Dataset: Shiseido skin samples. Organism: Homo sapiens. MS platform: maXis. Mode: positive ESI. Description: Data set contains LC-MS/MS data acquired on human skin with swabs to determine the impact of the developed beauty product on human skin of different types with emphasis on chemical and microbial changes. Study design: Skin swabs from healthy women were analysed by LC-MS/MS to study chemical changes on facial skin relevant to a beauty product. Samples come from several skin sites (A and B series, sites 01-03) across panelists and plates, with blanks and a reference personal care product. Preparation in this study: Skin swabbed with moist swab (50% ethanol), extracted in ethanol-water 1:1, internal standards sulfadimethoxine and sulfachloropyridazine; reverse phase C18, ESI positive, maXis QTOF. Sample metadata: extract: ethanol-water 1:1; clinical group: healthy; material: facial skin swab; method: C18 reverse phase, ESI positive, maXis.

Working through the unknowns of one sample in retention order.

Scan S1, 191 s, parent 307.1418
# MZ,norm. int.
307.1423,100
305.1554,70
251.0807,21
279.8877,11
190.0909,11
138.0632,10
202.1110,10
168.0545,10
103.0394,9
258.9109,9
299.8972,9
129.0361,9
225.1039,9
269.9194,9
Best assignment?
Losses from the precursor: C4H8 to 251.0807.

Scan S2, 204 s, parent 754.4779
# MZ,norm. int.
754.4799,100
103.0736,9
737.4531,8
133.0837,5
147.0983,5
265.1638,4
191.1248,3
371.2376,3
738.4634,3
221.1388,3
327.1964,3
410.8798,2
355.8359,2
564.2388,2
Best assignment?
Losses from the precursor: NH3 to 737.4531. Tentative composition C33H72NO17+. This scan alone may not settle the call.

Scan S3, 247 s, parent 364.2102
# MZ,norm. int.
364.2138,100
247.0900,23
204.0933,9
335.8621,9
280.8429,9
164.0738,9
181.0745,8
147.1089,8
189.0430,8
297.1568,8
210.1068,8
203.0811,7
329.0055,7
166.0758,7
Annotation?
Not annotated.

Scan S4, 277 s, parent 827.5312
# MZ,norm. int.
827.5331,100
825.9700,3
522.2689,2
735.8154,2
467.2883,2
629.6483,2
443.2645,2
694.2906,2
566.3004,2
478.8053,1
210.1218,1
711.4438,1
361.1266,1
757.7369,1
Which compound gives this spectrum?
Tentative composition C40H76N4NaO12+. Another ion of the same compound would help confirm this.

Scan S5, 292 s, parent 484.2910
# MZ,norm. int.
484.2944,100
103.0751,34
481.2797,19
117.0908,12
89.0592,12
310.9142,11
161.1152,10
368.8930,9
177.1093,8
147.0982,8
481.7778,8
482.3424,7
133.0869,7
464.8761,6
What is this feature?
Fragments with one fitting formula: 89.0592 C4H9O2+. Possible markers: 89.0592 (polyethylene glycol unit).

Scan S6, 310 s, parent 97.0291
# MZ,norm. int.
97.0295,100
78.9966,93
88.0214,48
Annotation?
Tentative composition C5H5O2+. This scan alone may not settle the call.

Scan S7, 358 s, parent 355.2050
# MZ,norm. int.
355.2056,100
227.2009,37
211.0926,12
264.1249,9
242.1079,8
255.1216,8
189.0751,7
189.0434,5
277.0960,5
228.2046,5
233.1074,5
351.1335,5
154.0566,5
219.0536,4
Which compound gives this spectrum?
No confident match or formula.

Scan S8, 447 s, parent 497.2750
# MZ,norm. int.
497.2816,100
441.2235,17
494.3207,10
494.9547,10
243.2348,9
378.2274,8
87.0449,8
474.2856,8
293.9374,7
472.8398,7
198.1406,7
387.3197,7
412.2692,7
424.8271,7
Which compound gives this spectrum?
Tentative composition C28H43NaO4P+. Another ion of the same compound would help confirm this.

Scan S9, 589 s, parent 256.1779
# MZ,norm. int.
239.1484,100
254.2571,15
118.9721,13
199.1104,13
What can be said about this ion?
[M+NH4]+ of C10H22O6, probably pentaethylene glycol, OCCOCCOCCOCCOCCO. This scan alone may not settle the call.
Possible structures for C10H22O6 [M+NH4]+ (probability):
  75% pentaethylene glycol, OCCOCCOCCOCCOCCO
  25% other
